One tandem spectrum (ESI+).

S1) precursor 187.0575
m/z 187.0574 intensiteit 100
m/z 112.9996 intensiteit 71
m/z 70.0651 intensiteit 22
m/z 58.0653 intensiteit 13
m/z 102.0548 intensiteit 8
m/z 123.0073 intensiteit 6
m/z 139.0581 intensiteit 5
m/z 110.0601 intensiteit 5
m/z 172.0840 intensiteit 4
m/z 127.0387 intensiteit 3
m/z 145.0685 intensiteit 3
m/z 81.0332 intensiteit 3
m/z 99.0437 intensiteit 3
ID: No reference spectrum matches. Formula: undetermined. Fragments with one fitting formula: 110.0601 C6H8NO+. RT 1.1 min.

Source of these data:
Source given for the study: environmental samples
Material: algae extract 45% in marine DOM
Method: laboratory 16
Extract: PPL solid-phase extraction
Project: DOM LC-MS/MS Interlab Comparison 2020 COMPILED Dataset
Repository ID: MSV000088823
